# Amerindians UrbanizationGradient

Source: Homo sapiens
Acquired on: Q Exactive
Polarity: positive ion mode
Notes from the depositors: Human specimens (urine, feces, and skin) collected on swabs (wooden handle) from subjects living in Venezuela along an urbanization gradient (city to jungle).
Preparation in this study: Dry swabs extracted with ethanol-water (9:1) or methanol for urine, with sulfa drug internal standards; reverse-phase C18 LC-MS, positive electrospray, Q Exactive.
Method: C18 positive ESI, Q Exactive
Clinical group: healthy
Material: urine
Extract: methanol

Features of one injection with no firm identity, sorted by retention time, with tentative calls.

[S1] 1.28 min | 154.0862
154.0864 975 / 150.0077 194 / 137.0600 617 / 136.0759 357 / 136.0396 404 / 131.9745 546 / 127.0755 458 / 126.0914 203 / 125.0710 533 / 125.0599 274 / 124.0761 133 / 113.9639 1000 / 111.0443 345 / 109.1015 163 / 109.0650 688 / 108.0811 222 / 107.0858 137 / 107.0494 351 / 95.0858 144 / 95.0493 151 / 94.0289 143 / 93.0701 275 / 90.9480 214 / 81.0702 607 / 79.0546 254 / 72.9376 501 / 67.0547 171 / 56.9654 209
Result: Ion formula C8H12NO2+; adduct and structure open.
Fragment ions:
- 154.0864 precursor
- 137.0600 C8H9O2+ (NH3 lost)
- 136.0759 C8H10NO+ (H2O lost)
- 127.0755 C7H11O2+ (HCN lost)
- 126.0914 C7H12NO+ (CO lost)
- 125.0599 C7H9O2+ (CH3N lost)
- 124.0761 C7H10NO+ (CH2O lost)
- 111.0443 C6H7O2+ (C2H5N lost)
- 109.0650 C7H9O+ (CH3NO lost)
- 108.0811 C7H10N+ (CH2O2 lost)
- 107.0494 C7H7O+ (CH5NO lost)
- 95.0858 C7H11+ (CHNO2 lost)
- 95.0493 C6H7O+ (C2H5NO lost)
- 94.0289 C5H4NO+ (C3H8O lost)
- 93.0701 C7H9+ (CH3NO2 lost)
- 81.0702 C6H9+ (C2H3NO2 lost)
- 79.0546 C6H7+ (C2H5NO2 lost)
- 67.0547 C5H7+ (C3H5NO2 lost)

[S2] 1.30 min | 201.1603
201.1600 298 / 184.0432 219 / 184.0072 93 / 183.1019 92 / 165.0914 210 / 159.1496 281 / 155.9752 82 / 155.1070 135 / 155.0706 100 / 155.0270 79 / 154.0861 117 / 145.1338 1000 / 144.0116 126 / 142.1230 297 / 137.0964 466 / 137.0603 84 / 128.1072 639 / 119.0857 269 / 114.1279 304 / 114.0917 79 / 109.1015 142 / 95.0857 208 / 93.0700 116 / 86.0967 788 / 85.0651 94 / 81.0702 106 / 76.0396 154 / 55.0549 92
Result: [M+H]+ of C10H20N2O2; a weak lead is CCC(=O)NCCCCCNC(C)=O or something close to it. The candidate was generated in silico. Likely class: Carboxylic acids and derivatives.
Fragment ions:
- 201.1600 precursor
- 159.1496 C8H19N2O+ (C2H2O lost)
- 155.1070 C9H15O2+ (CH6N2 lost)
- 145.1338 C7H17N2O+ (C3H4O lost)
- 142.1230 C8H16NO+ (C2H5NO lost)
- 137.0964 C9H13O+ (CH8N2O lost)
- 128.1072 C7H14NO+ (C3H7NO lost)
- 119.0857 C9H11+ (CH10N2O2 lost)
- 114.1279 C7H16N+ (C3H5NO2 lost)
- 114.0917 C6H12NO+ (C4H9NO lost)
- 109.1015 C8H13+ (C2H8N2O2 lost)
- 95.0857 C7H11+
- 93.0700 C7H9+
- 86.0967 C5H12N+
- 85.0651 C5H9O+
- 81.0702 C6H9+
- 76.0396 C2H6NO2+
- 55.0549 C4H7+
Chance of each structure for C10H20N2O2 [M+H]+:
- CCC(=O)NCCCCCNC(C)=O (in silico), p=0.66
- other, p=0.34

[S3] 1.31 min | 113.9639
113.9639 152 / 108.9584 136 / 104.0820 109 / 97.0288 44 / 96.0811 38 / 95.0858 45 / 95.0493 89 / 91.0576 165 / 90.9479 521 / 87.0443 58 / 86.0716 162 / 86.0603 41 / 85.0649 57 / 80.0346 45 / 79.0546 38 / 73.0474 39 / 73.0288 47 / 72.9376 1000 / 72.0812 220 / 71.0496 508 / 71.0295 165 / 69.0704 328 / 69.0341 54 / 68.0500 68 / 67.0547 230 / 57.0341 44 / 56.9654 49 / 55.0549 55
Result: Likely iron adduct ion: FeC2H4NO+. A better scan would help confirm this.

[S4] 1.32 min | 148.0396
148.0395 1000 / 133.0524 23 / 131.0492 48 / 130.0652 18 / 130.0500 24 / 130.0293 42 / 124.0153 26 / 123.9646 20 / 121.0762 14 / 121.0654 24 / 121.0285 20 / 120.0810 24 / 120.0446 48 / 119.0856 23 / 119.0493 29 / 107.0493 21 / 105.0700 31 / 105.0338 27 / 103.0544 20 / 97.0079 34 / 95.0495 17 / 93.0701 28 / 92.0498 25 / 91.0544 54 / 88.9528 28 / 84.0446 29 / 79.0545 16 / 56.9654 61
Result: Ion C8H6NO2+, likely [M+H]+ of C8H5NO2; structure open.

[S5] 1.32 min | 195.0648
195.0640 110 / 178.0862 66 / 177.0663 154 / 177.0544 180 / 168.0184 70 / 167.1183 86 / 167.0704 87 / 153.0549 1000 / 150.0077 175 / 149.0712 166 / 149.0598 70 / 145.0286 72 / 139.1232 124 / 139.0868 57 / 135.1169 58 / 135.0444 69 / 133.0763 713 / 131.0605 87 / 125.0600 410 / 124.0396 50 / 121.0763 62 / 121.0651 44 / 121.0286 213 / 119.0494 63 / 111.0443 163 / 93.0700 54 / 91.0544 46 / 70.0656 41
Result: Ion C10H11O4+, likely [M+H]+ of C10H10O4; structure open. A better scan would help confirm this.
Fragment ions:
- 195.0640 precursor
- 177.0544 C10H9O3+ (H2O lost)
- 167.0704 C9H11O3+ (CO lost)
- 153.0549 C8H9O3+ (C2H2O lost)
- 149.0598 C9H9O2+ (CH2O2 lost)
- 145.0286 C9H5O2+ (CH6O2 lost)
- 135.0444 C8H7O2+ (C2H4O2 lost)
- 125.0600 C7H9O2+ (C3H2O2 lost)
- 121.0651 C8H9O+ (C2H2O3 lost)
- 121.0286 C7H5O2+ (C3H6O2 lost)
- 119.0494 C8H7O+ (C2H4O3 lost)
- 111.0443 C6H7O2+ (C4H4O2 lost)
- 93.0700 C7H9+
- 91.0544 C7H7+

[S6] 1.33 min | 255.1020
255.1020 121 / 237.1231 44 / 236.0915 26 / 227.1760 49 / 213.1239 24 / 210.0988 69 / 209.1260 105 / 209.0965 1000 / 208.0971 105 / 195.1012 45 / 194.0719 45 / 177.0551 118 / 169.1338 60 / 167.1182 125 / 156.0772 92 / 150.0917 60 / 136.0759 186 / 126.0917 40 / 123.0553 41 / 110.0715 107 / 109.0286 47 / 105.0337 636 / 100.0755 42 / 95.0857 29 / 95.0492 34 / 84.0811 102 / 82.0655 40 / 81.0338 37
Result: Neutral losses: CH2O2 to 209.0965, C6H6 to 177.0551. Low-mass fragments fit 150.0917 C9H12NO+, 84.0811 C5H10N+. Formula: undetermined. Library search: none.

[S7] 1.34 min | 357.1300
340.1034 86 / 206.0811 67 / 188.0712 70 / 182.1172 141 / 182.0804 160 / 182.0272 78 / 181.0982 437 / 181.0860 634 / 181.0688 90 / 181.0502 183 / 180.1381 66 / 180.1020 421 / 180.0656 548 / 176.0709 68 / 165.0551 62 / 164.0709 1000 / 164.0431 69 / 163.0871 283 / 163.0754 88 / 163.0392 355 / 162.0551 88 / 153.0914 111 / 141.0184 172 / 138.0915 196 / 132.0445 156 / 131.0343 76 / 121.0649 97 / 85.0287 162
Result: Tentative composition C15H21N2O8+. Another ion of the same compound would help confirm this.
Fragment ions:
- 340.1034 C15H18NO8+ (NH3 lost)
- 206.0811 C11H12NO3+
- 188.0712 C11H10NO2+
- 182.1172 C10H16NO2+
- 181.0982 C9H13N2O2+
- 181.0860 C10H13O3+
- 181.0502 C9H9O4+
- 180.1381 C11H18NO+
- 180.1020 C10H14NO2+
- 180.0656 C9H10NO3+
- 176.0709 C10H10NO2+
- 165.0551 C9H9O3+
- 164.0709 C9H10NO2+
- 163.0871 C9H11N2O+
- 163.0754 C10H11O2+
- 163.0392 C9H7O3+
- 162.0551 C9H8NO2+
- 153.0914 C9H13O2+
- 141.0184 C6H5O4+
- 138.0915 C8H12NO+
- 132.0445 C8H6NO+
- 131.0343 C5H7O4+
- 121.0649 C8H9O+
- 85.0287 C4H5O2+

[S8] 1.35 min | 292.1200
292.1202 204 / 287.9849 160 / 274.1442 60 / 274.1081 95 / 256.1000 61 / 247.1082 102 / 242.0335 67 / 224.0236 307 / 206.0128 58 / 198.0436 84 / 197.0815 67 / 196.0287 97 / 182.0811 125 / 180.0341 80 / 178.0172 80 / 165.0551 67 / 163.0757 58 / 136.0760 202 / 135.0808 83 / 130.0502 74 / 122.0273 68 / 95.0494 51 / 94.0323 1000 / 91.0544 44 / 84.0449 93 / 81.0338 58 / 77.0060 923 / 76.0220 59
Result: Low-mass fragments fit 135.0808 C9H11O+, 130.0502 C5H8NO3+, 95.0494 C6H7O+, 84.0449 C4H6NO+, 81.0338 C5H5O+. Formula: undetermined. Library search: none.

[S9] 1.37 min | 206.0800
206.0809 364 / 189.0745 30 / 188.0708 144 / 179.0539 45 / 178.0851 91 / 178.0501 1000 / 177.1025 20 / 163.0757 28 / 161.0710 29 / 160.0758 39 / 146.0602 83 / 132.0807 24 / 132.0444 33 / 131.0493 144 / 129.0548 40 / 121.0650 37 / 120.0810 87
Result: Tentative composition C11H12NO3+. A better scan would help confirm this.
Fragment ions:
- 206.0809 precursor
- 188.0708 C11H10NO2+ (H2O lost)
- 178.0501 C9H8NO3+ (C2H4 lost)
- 146.0602 C9H8NO+ (C2H4O2 lost)
- 131.0493 C9H7O+ (C2H5NO2 lost)
- 129.0548 C6H9O3+ (C5H3N lost)
- 120.0810 C8H10N+ (C3H2O3 lost)

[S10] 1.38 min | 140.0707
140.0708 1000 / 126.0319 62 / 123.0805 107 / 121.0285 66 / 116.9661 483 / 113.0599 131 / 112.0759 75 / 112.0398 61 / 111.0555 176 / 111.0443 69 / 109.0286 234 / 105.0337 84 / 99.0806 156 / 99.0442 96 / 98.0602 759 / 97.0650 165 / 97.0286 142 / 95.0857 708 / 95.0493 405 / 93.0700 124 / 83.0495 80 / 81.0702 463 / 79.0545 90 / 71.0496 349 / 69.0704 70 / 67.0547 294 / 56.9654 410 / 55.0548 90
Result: Ion C7H10NO2+, likely [M+H]+ of C7H9NO2; structure open.
Fragment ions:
- 140.0708 precursor
- 113.0599 C6H9O2+ (HCN lost)
- 112.0759 C6H10NO+ (CO lost)
- 112.0398 C5H6NO2+ (C2H4 lost)
- 111.0443 C6H7O2+ (CH3N lost)
- 109.0286 C6H5O2+ (CH5N lost)
- 105.0337 C7H5O+ (H2O + NH3 lost)
- 99.0442 C5H7O2+ (C2H3N lost)
- 98.0602 C5H8NO+ (C2H2O lost)
- 97.0650 C6H9O+ (HNCO lost)
- 97.0286 C5H5O2+ (C2H5N lost)
- 95.0493 C6H7O+ (CH3NO lost)
- 83.0495 C5H7O+ (C2H3NO lost)
- 81.0702 C6H9+ (CHNO2 lost)
- 79.0545 C6H7+ (CH3NO2 lost)
- 71.0496 C4H7O+ (C3H3NO lost)
- 69.0704 C5H9+ (C2HNO2 lost)
- 67.0547 C5H7+ (C2H3NO2 lost)
- 55.0548 C4H7+ (C3H3NO2 lost)
Chance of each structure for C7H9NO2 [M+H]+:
- CC(=O)c1oc(C)nc1C, p=0.06
- 3,3a,7,7a-tetrahydro-1H-pyrano[3,2-b]pyrrol-2-one, O=C1CC2OC=CCC2N1, p=0.04
- 2-hydroxy-1-azabicyclo[4.2.0]oct-2-en-8-one, O=C1CC2CCC=C(O)N12, p=0.03
- other, p=0.87

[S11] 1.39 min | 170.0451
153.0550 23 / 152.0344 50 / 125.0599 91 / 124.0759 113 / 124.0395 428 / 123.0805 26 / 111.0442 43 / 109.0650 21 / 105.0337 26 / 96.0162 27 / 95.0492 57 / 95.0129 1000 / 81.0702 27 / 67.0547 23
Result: [M+H]+ of C7H7NO4; best candidate, uncertain: N-(2-furoyl)glycine, O=C(O)CNC(=O)c1ccco1.
Fragment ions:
- 152.0344 C7H6NO3+ (H2O lost)
- 124.0395 C6H6NO2+ (CH2O2 lost)
- 111.0442 C6H7O2+ (CHNO2 lost)
- 95.0492 C6H7O+ (CHNO3 lost)
- 95.0129 C5H3O2+ (C2H5NO2 lost)
Chance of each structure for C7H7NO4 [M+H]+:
- N-(2-furoyl)glycine, O=C(O)CNC(=O)c1ccco1, p=0.58
- other, p=0.42

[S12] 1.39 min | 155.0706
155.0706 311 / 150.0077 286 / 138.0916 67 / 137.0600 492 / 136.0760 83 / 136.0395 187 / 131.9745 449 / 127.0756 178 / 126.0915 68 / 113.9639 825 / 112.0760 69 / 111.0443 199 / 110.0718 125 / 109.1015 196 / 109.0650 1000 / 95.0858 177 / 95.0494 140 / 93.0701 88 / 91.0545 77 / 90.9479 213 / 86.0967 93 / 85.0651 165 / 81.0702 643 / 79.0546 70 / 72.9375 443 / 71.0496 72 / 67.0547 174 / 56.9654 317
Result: Ion C8H11O3+, likely [M+H]+ of C8H10O3; structure open.
Fragment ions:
- 155.0706 precursor
- 137.0600 C8H9O2+ (H2O lost)
- 127.0756 C7H11O2+ (CO lost)
- 111.0443 C6H7O2+ (C2H4O lost)
- 109.0650 C7H9O+ (CH2O2 lost)
- 95.0494 C6H7O+ (C2H4O2 lost)
- 93.0701 C7H9+ (CH2O3 lost)
- 91.0545 C7H7+ (CH2O2 + H2O lost)
- 85.0651 C5H9O+ (C3H2O2 lost)
- 81.0702 C6H9+ (C2H2O3 lost)
- 79.0546 C6H7+ (C2H4O3 lost)
- 71.0496 C4H7O+ (C4H4O2 lost)
- 67.0547 C5H7+ (C3H4O3 lost)

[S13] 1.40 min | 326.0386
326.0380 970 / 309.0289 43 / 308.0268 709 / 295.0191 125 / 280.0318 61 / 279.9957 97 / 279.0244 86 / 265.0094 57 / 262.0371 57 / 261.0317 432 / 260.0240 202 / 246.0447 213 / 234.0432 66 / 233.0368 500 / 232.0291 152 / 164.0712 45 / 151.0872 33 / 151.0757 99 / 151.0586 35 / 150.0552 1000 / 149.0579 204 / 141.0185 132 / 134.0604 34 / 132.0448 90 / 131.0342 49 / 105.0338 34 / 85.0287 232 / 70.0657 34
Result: [M+H]+ of C11H11N5O3S2, probably Urothion, CSc1c(C(O)CO)sc2nc3nc(N)[nH]c(=O)c3nc12.
Fragment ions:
- 326.0380 precursor
- 308.0268 C11H10N5O2S2+ (H2O lost)
- 295.0191 C10H9N5O2S2+•
- 280.0318 C10H10N5OS2+ (CH2O2 lost)
- 279.9957 C9H6N5O2S2+ (C2H6O lost)
- 261.0317 C10H7N5O2S+•
- 260.0240 C10H6N5O2S+ (CH6OS lost)
- 246.0447 C10H8N5OS+ (CH4O2S lost)
- 233.0368 C9H7N5OS+•
- 232.0291 C9H6N5OS+ (C2H6O2S lost)
- 164.0712 C9H10NO2+
- 150.0552 C8H8NO2+
- 149.0579 C7H7N3O+•
- 132.0448 C8H6NO+
- 85.0287 C4H5O2+
Chance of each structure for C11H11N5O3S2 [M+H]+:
- Urothion, CSc1c(C(O)CO)sc2nc3nc(N)[nH]c(=O)c3nc12, p=0.76
- other, p=0.24

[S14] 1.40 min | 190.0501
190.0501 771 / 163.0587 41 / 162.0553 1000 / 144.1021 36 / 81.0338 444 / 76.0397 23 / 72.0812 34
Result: Ion C10H8NO3+, likely [M+H]+ of C10H7NO3; structure open. A better scan would help confirm this.
Fragment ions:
- 190.0501 precursor
- 162.0553 C9H8NO2+ (CO lost)
- 81.0338 C5H5O+
Chance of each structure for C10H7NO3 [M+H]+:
- Kynurenic acid, O=C(O)c1cc(=O)c2ccccc2[nH]1, p=0.37
- (8-hydroxyquinolin-2-yl) formate, O=COc1ccc2cccc(O)c2n1, p=0.05
- other, p=0.58

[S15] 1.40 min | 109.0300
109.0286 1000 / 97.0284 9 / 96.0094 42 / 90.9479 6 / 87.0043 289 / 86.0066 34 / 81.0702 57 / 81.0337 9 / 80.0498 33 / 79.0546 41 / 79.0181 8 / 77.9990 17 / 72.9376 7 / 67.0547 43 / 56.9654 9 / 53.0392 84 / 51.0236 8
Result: Low-mass fragments fit 53.0392 C4H5+. Formula: undetermined. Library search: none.

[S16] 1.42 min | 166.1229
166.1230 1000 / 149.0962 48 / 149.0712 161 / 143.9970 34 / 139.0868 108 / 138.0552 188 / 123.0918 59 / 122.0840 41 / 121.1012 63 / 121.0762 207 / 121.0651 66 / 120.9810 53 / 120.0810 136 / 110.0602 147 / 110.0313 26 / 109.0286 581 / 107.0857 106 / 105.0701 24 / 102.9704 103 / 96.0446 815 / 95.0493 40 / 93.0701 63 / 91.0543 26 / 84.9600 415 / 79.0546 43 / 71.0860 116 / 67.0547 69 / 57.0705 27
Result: Ion formula C10H16NO+; adduct and structure open.

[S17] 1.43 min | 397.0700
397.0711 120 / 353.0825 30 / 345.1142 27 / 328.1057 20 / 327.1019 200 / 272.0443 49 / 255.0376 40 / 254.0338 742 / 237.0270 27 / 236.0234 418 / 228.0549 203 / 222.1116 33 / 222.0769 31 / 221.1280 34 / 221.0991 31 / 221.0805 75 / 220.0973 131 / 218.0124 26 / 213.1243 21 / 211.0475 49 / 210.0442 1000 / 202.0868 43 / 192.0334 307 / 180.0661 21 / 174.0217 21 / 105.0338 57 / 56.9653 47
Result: Formula candidates: C16H17N2O8S+ (88% of fragment height). The first would be C16H16N2O8S as [M+H]+. Under C16H17N2O8S+: fragments: 254.0338 C7H12NO7S+, 236.0234 C7H10NO6S+, 221.0805 C12H13O4+, 220.0973 C12H14NO3+, 210.0442 C6H12NO5S+, 202.0868 C12H12NO2+, 192.0334 C6H10NO4S+, 105.0338 C7H5O+. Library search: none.

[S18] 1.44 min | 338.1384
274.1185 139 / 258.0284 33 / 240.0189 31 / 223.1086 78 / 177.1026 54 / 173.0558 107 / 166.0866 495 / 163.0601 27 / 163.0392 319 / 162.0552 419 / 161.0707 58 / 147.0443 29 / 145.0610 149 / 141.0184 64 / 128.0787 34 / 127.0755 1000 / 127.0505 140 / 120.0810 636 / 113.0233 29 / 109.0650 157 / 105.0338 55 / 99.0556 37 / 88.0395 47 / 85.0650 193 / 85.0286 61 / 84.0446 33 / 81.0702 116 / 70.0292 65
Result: Low-mass fragments fit 173.0558 C6H9N2O4+, 145.0610 C5H9N2O3+, 127.0505 C5H7N2O2+, 120.0810 C8H10N+, 85.0650 C5H9O+, 85.0286 C4H5O2+, 81.0702 C6H9+, 70.0292 C3H4NO+. Formula candidates: C12H24N3O6S+ (96% of fragment height). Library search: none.

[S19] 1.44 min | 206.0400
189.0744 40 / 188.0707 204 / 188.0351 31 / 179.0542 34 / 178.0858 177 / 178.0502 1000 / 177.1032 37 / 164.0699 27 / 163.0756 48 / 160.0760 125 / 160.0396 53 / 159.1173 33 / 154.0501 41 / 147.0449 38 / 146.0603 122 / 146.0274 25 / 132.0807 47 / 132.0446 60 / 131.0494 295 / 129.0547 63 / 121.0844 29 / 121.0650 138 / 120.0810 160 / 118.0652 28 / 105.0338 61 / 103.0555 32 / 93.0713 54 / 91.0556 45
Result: Likely calcium adduct ion: CaC5H14N2O2S+.
